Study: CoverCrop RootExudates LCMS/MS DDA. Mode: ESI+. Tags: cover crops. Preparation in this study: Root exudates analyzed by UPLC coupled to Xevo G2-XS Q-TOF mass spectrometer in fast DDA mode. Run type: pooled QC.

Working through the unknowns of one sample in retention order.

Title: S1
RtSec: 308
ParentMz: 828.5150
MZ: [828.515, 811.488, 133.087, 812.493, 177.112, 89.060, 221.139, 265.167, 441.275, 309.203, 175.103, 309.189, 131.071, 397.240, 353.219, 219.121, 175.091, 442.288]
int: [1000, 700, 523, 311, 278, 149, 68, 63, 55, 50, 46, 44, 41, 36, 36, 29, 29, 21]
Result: Ion formula probably C36H78NO19+.
Annotated peaks: 89.060 C4H9O2+; 131.071 C6H11O3+; 133.087 C6H13O3+; 177.112 C8H17O4+; 219.121 C10H19O5+; 221.139 C10H21O5+; 309.189 C14H29O7+; 309.203 C18H29O4+; 353.219 C16H33O8+; 441.275 C31H37O2+; 811.488 C36H75O19+ (loss of NH3); 828.515 precursor

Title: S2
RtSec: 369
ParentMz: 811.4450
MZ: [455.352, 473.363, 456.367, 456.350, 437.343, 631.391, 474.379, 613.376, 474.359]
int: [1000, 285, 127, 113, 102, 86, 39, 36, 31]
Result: [M+H]+ of C42H66O15; a weak lead is CC1(C)CCC2(C(=O)O)CCC3(C)C(=CCC4C5(C)CCC(OC6OC(C(=O)O)C(O)C(O)C6OC6OC(CO)C(O)C(O)C6O)C(C)(CO)C5CCC43C)C2C1 or something close to it.
Annotated peaks: 455.352 C30H47O3+; 473.363 C30H49O4+; 631.391 C29H59O14+

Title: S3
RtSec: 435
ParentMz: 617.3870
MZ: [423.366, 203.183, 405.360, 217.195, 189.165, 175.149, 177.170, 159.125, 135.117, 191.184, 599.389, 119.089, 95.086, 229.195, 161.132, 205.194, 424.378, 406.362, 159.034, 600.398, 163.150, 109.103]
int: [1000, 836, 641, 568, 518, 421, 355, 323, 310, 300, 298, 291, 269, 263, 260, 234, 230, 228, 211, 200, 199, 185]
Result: Ion formula probably C36H57O6S+.
Annotated peaks: 95.086 C7H11+; 109.103 C8H13+; 119.089 C6H15S+; 135.117 C10H15+; 161.132 C12H17+; 175.149 C13H19+; 189.165 C14H21+; 203.183 C12H27S+; 205.194 C15H25+; 217.195 C16H25+; 229.195 C17H25+; 405.360 C23H49O5+
